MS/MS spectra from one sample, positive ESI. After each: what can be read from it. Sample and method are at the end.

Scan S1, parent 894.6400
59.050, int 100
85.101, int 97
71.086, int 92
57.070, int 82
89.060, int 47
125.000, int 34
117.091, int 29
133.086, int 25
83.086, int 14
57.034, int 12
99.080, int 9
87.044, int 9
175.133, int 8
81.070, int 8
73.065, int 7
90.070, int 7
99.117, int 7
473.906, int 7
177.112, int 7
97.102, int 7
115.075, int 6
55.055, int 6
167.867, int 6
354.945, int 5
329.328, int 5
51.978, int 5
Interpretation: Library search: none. Formula: undetermined. Small ions: 99.117 C7H15+, 97.102 C7H13+, 89.060 C4H9O2+, 87.044 C4H7O2+, 85.101 C6H13+, 83.086 C6H11+, 81.070 C6H9+, 73.065 C4H9O+, 71.086 C5H11+, 59.050 C3H7O+, 57.070 C4H9+, 57.034 C3H5O+, 55.055 C4H7+. It comes off at 403 s.

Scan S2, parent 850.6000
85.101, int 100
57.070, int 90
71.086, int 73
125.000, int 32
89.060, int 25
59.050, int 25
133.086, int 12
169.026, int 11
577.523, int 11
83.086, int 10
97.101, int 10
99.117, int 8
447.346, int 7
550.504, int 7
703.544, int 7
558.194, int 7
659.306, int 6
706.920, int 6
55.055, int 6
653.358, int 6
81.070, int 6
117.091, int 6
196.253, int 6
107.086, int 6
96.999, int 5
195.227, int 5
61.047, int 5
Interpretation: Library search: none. Formula: undetermined. Small ions: 107.086 C8H11+, 99.117 C7H15+, 97.101 C7H13+, 89.060 C4H9O2+, 85.101 C6H13+, 83.086 C6H11+, 81.070 C6H9+, 71.086 C5H11+, 59.050 C3H7O+, 57.070 C4H9+, 55.055 C4H7+. It comes off at 394 s.

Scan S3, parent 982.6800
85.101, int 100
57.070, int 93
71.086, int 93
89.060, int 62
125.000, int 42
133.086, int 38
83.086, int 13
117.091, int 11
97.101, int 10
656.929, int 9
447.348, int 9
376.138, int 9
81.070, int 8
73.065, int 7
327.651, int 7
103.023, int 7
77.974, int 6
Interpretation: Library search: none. Formula: undetermined. Small ions: 97.101 C7H13+, 89.060 C4H9O2+, 85.101 C6H13+, 83.086 C6H11+, 81.070 C6H9+, 73.065 C4H9O+, 71.086 C5H11+, 57.070 C4H9+. It comes off at 391 s.

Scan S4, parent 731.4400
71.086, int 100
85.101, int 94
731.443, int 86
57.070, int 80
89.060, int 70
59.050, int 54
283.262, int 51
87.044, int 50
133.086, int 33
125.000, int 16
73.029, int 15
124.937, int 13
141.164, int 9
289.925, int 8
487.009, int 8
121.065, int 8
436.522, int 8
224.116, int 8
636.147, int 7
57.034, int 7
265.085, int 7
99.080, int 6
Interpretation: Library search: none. Formula: undetermined. Small ions: 141.164 C10H21+, 89.060 C4H9O2+, 87.044 C4H7O2+, 85.101 C6H13+, 73.029 C3H5O2+, 71.086 C5H11+, 59.050 C3H7O+, 57.070 C4H9+, 57.034 C3H5O+. It comes off at 386 s.

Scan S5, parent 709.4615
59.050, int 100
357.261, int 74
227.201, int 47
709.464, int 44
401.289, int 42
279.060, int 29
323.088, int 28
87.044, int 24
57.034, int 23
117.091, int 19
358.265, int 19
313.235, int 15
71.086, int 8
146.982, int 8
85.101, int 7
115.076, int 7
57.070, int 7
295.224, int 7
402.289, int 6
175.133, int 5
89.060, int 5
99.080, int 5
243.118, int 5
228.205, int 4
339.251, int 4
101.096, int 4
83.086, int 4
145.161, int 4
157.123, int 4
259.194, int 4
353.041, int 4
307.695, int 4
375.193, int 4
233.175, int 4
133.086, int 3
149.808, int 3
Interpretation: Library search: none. Formula: undetermined. Small ions: 89.060 C4H9O2+, 87.044 C4H7O2+, 85.101 C6H13+, 71.086 C5H11+, 59.050 C3H7O+, 57.070 C4H9+, 57.034 C3H5O+. It comes off at 389 s.

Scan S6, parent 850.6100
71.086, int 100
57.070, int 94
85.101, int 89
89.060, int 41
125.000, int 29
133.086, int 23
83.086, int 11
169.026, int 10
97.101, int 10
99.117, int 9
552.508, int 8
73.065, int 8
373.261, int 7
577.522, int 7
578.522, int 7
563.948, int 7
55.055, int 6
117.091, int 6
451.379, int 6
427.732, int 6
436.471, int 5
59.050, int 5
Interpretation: Likely CCCCCCCCCCCOCCOCCOCCOCCOCCOCCOCCOCCOCCOCCOCCOCCOCCOCCOCCO or a close isomer (C41H84O16, [M+NH4]+). Confidence 0.70. It comes off at 406 s.
Assigned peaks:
  451.379: C28H51O4+
  133.086: C6H13O3+
  117.091: C6H13O2+
  99.117: C7H15+
  97.101: C7H13+
  89.060: C4H9O2+
  85.101: C6H13+
  83.086: C6H11+
  73.065: C4H9O+
  71.086: C5H11+
  59.050: C3H7O+
  57.070: C4H9+
  55.055: C4H7+
Possible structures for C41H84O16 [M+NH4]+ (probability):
  CCCCCCCCCCCOCCOCCOCCOCCOCCOCCOCCOCCOCCOCCOCCOCCOCCOCCOCCO 0.70
  not listed 0.30

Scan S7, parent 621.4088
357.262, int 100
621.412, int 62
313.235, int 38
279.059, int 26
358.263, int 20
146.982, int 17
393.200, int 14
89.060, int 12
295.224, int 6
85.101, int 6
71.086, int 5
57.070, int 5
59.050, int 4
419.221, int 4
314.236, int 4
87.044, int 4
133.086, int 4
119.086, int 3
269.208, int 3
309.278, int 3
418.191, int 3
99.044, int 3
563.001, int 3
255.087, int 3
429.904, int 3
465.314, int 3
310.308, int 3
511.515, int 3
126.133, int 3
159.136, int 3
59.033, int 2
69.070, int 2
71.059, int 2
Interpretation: Best ion formula, uncertain: C30H63NaO9P+. Confidence 0.68. It comes off at 377 s.
Assigned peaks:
  621.412: precursor
  393.200: C16H35NaO7P+
  313.235: C16H34NaO4+
  295.224: C16H32NaO3+
  146.982: C2H5NaO4P+
  89.060: C4H9O2+
  85.101: C6H13+
  71.086: C5H11+
  59.050: C3H7O+
  57.070: C4H9+

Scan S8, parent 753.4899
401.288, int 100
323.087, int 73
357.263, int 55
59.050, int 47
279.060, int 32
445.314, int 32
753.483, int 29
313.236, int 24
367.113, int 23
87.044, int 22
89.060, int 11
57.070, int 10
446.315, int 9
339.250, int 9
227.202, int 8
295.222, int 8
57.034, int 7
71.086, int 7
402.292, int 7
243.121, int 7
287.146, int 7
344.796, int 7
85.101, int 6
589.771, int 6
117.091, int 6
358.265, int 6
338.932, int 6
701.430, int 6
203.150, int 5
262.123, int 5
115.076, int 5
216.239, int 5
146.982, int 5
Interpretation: Best ion formula, uncertain: C36H75NaO12P+. Confidence 0.51. It comes off at 377 s.
Assigned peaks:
  753.483: precursor
  339.250: C18H36NaO4+
  287.146: C12H24NaO6+
  279.060: C8H17NaO7P+
  243.121: C10H20NaO5+
  227.202: C14H27O2+
  146.982: C2H5NaO4P+
  117.091: C6H13O2+
  115.076: C6H11O2+
  89.060: C4H9O2+
  87.044: C4H7O2+
  85.101: C6H13+
  71.086: C5H11+
  59.050: C3H7O+
  57.070: C4H9+
  57.034: C3H5O+
Possible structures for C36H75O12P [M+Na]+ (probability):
  CCCCCCCCCCOCCOCCOCCOCCOP(=O)(O)OCCOCCOCCOCCOCCCCCCCCCC 0.16
  not listed 0.84

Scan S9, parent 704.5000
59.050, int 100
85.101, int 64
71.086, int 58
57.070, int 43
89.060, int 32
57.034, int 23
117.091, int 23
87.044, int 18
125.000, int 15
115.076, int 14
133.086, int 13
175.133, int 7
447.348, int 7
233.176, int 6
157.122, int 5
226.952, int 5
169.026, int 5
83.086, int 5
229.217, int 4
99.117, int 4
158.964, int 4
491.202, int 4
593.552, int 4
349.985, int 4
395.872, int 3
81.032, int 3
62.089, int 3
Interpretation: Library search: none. Formula: undetermined. Small ions: 115.076 C6H11O2+, 89.060 C4H9O2+, 87.044 C4H7O2+, 85.101 C6H13+, 71.086 C5H11+, 59.050 C3H7O+, 57.070 C4H9+, 57.034 C3H5O+. It comes off at 409 s.

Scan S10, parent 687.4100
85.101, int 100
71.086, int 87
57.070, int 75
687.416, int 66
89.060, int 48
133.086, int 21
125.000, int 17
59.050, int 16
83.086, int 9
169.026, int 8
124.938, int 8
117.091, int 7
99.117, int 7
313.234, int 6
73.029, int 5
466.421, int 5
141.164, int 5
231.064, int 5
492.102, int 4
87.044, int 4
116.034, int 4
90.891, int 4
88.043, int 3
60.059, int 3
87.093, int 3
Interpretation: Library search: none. Formula: undetermined. Small ions: 99.117 C7H15+, 89.060 C4H9O2+, 85.101 C6H13+, 83.086 C6H11+, 73.029 C3H5O2+, 71.086 C5H11+, 59.050 C3H7O+, 57.070 C4H9+. It comes off at 384 s.

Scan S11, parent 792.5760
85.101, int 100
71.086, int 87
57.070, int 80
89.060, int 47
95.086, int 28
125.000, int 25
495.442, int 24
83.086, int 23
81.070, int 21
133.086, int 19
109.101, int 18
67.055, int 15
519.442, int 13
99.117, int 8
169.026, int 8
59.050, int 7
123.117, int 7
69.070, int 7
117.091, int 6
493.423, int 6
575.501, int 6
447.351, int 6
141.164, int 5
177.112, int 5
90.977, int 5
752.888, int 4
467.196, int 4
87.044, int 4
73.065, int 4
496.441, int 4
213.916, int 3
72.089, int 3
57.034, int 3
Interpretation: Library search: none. Formula: undetermined. Small ions: 141.164 C10H21+, 123.117 C9H15+, 117.091 C6H13O2+, 109.101 C8H13+, 99.117 C7H15+, 95.086 C7H11+, 89.060 C4H9O2+, 85.101 C6H13+, 83.086 C6H11+, 81.070 C6H9+, 71.086 C5H11+, 69.070 C5H9+, 67.055 C5H7+, 59.050 C3H7O+, 57.070 C4H9+. It comes off at 405 s.

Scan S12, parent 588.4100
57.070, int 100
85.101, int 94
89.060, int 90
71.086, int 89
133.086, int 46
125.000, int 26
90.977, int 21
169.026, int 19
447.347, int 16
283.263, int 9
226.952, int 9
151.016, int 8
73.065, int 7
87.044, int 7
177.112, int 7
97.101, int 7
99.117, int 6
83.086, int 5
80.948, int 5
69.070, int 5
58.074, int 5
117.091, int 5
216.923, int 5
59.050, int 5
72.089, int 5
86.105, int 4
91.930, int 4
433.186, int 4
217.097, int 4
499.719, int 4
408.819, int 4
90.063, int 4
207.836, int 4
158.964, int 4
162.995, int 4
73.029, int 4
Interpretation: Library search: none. Formula: undetermined. Small ions: 99.117 C7H15+, 97.101 C7H13+, 89.060 C4H9O2+, 87.044 C4H7O2+, 85.101 C6H13+, 83.086 C6H11+, 73.065 C4H9O+, 71.086 C5H11+, 69.070 C5H9+, 57.070 C4H9+. It comes off at 411 s.

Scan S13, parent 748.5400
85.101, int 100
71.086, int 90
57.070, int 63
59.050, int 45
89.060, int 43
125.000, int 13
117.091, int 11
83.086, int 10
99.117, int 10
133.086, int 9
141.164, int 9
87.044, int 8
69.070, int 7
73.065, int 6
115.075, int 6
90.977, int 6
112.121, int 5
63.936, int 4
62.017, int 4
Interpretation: Likely CCCCCCCCCCOCCOCCOCCOCCOCCOCCOCCOCCOCCOCCOCCOCCOCCO or a close isomer (C36H74O14, [M+NH4]+). Confidence 0.70. It comes off at 411 s.
Assigned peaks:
  141.164: C10H21+
  133.086: C6H13O3+
  117.091: C6H13O2+
  115.075: C6H11O2+
  99.117: C7H15+
  89.060: C4H9O2+
  87.044: C4H7O2+
  85.101: C6H13+
  83.086: C6H11+
  73.065: C4H9O+
  71.086: C5H11+
  69.070: C5H9+
  59.050: C3H7O+
  57.070: C4H9+
Possible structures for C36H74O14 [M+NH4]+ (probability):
  CCCCCCCCCCOCCOCCOCCOCCOCCOCCOCCOCCOCCOCCOCCOCCOCCO 0.70
  not listed 0.30

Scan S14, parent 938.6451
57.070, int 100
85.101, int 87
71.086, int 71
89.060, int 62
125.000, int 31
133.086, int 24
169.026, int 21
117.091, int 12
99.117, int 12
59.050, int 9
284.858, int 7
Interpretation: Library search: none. Formula: undetermined. Small ions: 99.117 C7H15+, 89.060 C4H9O2+, 85.101 C6H13+, 71.086 C5H11+, 59.050 C3H7O+, 57.070 C4H9+. It comes off at 397 s.

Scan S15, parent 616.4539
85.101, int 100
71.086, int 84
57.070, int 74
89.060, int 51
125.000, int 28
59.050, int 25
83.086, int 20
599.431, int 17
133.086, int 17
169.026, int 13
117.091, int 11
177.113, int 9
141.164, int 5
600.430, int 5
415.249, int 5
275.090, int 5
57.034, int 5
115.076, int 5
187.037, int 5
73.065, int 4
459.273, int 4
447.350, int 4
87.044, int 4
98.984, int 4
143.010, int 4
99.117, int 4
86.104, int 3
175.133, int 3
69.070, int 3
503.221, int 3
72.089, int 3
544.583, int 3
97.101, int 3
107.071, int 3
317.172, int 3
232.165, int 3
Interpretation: Likely formula C30H63O9P ([M+NH4]+, ion C30H67NO9P+). Confidence 0.78. It comes off at 376 s.
Assigned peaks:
  599.431: C30H64O9P+
  459.273: C20H44O9P+
  187.037: C4H12O6P+
  177.113: C8H17O4+
  169.026: C4H10O5P+
  141.164: C10H21+
  133.086: C6H13O3+
  125.000: C2H6O4P+
  117.091: C6H13O2+
  115.076: C6H11O2+
  89.060: C4H9O2+
  85.101: C6H13+
  83.086: C6H11+
  73.065: C4H9O+
  71.086: C5H11+
  59.050: C3H7O+
  57.070: C4H9+
  57.034: C3H5O+

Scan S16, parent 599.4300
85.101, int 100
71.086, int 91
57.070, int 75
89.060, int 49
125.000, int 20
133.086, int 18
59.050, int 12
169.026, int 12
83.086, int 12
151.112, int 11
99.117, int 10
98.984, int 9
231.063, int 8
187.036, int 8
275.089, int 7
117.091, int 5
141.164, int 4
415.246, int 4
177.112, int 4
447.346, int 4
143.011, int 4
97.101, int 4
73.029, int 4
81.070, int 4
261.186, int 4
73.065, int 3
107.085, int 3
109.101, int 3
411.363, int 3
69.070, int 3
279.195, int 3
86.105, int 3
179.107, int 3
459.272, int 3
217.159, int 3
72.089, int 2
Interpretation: Likely formula C30H63O9P ([M+H]+, ion C30H64O9P+). Confidence 0.80. It comes off at 376 s.
Assigned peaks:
  415.246: C18H40O8P+
  275.089: C8H20O8P+
  231.063: C6H16O7P+
  187.036: C4H12O6P+
  177.112: C8H17O4+
  169.026: C4H10O5P+
  151.112: C10H15O+
  141.164: C10H21+
  133.086: C6H13O3+
  125.000: C2H6O4P+
  117.091: C6H13O2+
  99.117: C7H15+
  98.984: H4O4P+
  89.060: C4H9O2+
  85.101: C6H13+
  83.086: C6H11+
  71.086: C5H11+
  59.050: C3H7O+
  57.070: C4H9+

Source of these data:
Instrument: Q Exactive
Study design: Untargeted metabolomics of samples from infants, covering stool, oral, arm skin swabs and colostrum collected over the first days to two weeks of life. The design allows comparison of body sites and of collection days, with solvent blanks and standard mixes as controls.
Extract: ethanol-water (9:1)
Method: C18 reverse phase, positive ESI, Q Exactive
Run type: medium control
